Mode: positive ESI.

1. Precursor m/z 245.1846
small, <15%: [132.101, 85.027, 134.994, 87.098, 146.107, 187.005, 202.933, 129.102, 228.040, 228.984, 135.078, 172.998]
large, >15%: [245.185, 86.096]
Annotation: C12H25N2O3+; most likely C12H24N2O3 as [M+H]+. No structure assigned. A better scan would help confirm this. Estimated probability 0.81. RT = 3.7 min.
Possible structures for C12H24N2O3 [M+H]+ (probability): Leucylleucine, CC(C)CC(N)C(=O)NC(CC(C)C)C(=O)O: 0.08; H-Leu-Ile-OH, CCC(C)C(NC(=O)C(N)CC(C)C)C(=O)O: 0.06; none of these: 0.86
Peaks: 85.027: C4H5O2+; 86.096: C5H12N+; 129.102: C6H13N2O+; 132.101: C6H14NO2+; 135.078: C9H11O+; 245.185: precursor

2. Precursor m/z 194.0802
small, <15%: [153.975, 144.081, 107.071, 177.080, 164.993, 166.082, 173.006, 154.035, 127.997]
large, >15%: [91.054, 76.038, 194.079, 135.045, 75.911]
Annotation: Candidate ion formulas, none certain: C10H12NO3+ 0.72. If right, neutral C10H11NO3, [M+H]+. Assuming C10H12NO3+: fragment formulas: 91.054 C7H7+, 76.038 C2H6NO2+. RT = 3.7 min

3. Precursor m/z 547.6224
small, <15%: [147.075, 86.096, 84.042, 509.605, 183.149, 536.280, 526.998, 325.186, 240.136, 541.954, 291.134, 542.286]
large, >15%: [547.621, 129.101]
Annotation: By mass alone: 86.096 C5H12N+. Commonly read as 86.096 (leucine or isoleucine immonium), though other structures fit. RT = 3.7 min

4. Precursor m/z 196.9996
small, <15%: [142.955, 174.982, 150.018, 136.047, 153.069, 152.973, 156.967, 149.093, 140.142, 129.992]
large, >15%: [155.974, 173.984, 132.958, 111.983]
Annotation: Likely inorganic or metal-containing ion. Estimated probability 0.80. RT = 3.7 min

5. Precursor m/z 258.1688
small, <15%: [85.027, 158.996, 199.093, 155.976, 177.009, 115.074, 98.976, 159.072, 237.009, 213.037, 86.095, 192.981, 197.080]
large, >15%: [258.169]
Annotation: Best ion formula, uncertain: C13H24NO4+. RT = 3.8 min

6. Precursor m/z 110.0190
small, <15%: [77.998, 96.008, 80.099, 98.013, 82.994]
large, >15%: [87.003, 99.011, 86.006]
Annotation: Likely magnesium adduct ion: MgC2H7O2Na+. Estimated probability 0.81. RT = 3.8 min

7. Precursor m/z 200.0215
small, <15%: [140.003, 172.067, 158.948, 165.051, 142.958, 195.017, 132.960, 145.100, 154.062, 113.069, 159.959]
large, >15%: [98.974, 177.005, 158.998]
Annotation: Likely calcium adduct ion: CaC6H10NO4+. A better scan would help confirm this. Estimated probability 0.95. RT = 3.8 min

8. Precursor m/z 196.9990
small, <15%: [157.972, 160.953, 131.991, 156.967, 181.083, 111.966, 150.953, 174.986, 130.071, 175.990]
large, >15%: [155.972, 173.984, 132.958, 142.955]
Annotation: Likely inorganic or metal-containing ion. Estimated probability 0.80. RT = 3.8 min

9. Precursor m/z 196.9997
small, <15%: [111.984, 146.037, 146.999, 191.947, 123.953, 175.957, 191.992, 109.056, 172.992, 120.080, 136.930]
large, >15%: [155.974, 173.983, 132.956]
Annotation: Likely inorganic or metal-containing ion. Estimated probability 0.80. RT = 3.8 min

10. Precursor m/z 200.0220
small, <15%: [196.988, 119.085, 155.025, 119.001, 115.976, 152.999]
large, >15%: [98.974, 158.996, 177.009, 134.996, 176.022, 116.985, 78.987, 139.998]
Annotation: Likely calcium adduct ion: CaC6H10NO4+. A better scan would help confirm this. Estimated probability 0.95. RT = 3.9 min

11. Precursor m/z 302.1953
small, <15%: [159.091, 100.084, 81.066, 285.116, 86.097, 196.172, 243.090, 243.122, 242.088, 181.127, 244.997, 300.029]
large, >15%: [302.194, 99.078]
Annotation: Losses from the precursor: C3H9N to 243.122. By mass alone: 86.097 C5H12N+. Commonly read as 86.097 (leucine or isoleucine immonium), though other structures fit. RT = 3.9 min

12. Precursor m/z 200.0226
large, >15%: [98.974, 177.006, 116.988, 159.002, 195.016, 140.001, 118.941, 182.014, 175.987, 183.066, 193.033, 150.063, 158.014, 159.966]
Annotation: Likely calcium adduct ion: CaC6H10NO4+. A better scan would help confirm this. Estimated probability 0.95. RT = 3.9 min

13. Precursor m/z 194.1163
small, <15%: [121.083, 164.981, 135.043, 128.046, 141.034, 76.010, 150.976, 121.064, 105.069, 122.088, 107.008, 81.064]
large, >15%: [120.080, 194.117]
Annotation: Best ion formula, uncertain: C11H16NO2+. A better scan would help confirm this. Estimated probability 0.63. RT = 4.0 min.
Peaks: 120.080: C8H10N+ (loss of C3H6O2); 194.117: precursor

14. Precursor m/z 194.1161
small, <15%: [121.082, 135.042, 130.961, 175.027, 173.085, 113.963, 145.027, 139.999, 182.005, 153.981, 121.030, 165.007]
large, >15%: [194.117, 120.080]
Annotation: Best ion formula, uncertain: C11H16NO2+. A better scan would help confirm this. Estimated probability 0.67. RT = 4.0 min.
Peaks: 120.080: C8H10N+ (loss of C3H6O2); 135.042: C8H7O2+ (loss of C3H9N); 194.117: precursor

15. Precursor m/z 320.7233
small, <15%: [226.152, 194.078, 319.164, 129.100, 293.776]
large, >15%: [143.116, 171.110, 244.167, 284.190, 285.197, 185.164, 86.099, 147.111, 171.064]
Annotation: No confident match or formula. RT = 4.0 min

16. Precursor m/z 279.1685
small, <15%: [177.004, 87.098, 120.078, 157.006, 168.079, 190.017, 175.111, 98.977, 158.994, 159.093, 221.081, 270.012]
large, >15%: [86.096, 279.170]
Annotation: C15H23N2O3+; most likely C15H22N2O3 as [M+H]+. No structure assigned. Estimated probability 0.83. RT = 4.0 min.
Peaks: 86.096: C5H12N+; 168.079: C12H10N+; 175.111: C12H15O+; 279.170: precursor

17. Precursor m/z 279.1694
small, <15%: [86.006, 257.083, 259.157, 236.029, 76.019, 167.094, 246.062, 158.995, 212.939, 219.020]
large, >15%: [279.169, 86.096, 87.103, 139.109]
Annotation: C15H23N2O3+; most likely C15H22N2O3 as [M+H]+. No structure assigned. RT = 4.0 min

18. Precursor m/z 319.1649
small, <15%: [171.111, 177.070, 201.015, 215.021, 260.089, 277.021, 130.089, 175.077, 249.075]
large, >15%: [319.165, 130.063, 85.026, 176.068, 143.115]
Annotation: Best ion formula, uncertain: C17H23N2O4+. RT = 4.0 min

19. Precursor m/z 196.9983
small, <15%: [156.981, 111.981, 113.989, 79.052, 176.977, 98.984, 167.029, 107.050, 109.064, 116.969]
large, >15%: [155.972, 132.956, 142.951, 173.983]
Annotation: Likely inorganic or metal-containing ion. Estimated probability 0.80. RT = 4.0 min

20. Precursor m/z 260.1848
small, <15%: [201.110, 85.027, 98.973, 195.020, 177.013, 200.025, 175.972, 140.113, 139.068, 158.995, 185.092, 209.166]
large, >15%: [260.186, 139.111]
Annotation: Best ion formula, uncertain: C13H26NO4+. RT = 4.0 min

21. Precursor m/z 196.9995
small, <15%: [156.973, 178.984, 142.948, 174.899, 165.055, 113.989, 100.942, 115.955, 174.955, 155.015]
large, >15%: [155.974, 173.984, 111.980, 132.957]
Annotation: Likely inorganic or metal-containing ion. Estimated probability 0.80. RT = 4.0 min

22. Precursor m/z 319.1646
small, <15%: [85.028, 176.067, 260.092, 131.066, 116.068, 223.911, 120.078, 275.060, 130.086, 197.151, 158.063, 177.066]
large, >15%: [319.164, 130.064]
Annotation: [M+H]+ of C17H22N2O4; best candidate, uncertain: C[N+](C)(C)CC(CC(=O)[O-])OC(=O)Cc1c[nH]c2ccccc12. Estimated probability 0.59. RT = 4.0 min.
Possible structures for C17H22N2O4 [M+H]+ (probability): C[N+](C)(C)CC(CC(=O)[O-])OC(=O)Cc1c[nH]c2ccccc12: 0.59; none of these: 0.41
Peaks: 85.028: C4H5O2+; 130.064: C9H8N+; 130.086: C6H12NO2+; 260.092: C14H14NO4+ (loss of C3H9N); 319.164: precursor

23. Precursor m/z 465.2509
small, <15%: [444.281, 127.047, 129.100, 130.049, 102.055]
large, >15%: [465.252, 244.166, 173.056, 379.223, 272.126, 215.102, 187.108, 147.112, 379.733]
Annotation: By mass alone: 130.049 C5H8NO3+, 102.055 C4H8NO2+. RT = 4.1 min

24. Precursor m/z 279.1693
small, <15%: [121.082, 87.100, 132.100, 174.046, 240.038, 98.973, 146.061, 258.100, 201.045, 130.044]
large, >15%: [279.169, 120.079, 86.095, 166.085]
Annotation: C15H23N2O3+; most likely C15H22N2O3 as [M+H]+. No structure assigned. A better scan would help confirm this. Estimated probability 0.79. RT = 4.1 min.
Possible structures for C15H22N2O3 [M+H]+ (probability): tolycaine, CCN(CC)CC(=O)Nc1c(C)cccc1C(=O)OC: 0.24; none of these: 0.76
Peaks: 86.095: C5H12N+; 120.079: C8H10N+; 132.100: C6H14NO2+; 166.085: C9H12NO2+; 279.169: precursor

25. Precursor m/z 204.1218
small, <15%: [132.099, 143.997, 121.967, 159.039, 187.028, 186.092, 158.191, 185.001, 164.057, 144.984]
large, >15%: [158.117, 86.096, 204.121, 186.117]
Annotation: Losses from the precursor: CH2O2 to 158.117. Candidate ion formulas, none certain: C9H18NO4+ 0.74. If right, neutral C9H17NO4, [M+H]+. Assuming C9H18NO4+: fragment formulas: 158.117 C8H16NO2+, 86.096 C5H12N+. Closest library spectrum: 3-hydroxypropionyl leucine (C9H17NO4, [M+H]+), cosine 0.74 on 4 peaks; too weak to name it. RT = 4.1 min

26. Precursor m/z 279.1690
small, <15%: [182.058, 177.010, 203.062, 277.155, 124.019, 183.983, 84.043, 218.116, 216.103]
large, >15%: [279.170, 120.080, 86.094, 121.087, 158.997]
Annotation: C15H23N2O3+; most likely C15H22N2O3 as [M+H]+. No structure assigned. RT = 4.2 min

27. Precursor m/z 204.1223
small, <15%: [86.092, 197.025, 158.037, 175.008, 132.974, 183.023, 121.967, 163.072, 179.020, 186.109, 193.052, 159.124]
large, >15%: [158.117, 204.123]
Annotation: Losses from the precursor: CH2O2 to 158.117. By mass alone: 158.117 C8H16NO2+. Candidate ion formulas, none certain: C9H18NO4+ 0.55. If right, neutral C9H17NO4, [M+H]+. RT = 4.2 min

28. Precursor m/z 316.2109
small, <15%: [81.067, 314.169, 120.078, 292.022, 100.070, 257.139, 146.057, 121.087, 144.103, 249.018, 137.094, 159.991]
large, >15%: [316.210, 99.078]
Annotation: Best ion formula, uncertain: C16H30NO5+. Estimated probability 0.59. RT = 4.3 min.
Peaks: 99.078: C6H11O+; 137.094: C9H13O+; 316.210: precursor

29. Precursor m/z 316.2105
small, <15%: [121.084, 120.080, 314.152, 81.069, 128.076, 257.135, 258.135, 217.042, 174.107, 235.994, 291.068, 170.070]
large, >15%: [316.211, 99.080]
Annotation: Best ion formula, uncertain: C16H30NO5+. Estimated probability 0.61. RT = 4.3 min.
Peaks: 81.069: C6H9+; 99.080: C6H11O+; 120.080: C8H10N+; 121.084: C5H13O3+; 257.135: C13H21O5+ (loss of C3H9N); 316.211: precursor

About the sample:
Sample origin: Mus musculus
Mass spectrometer: Bruker impact HD (Q-TOF)
Time: embryonic day 15.5
Title: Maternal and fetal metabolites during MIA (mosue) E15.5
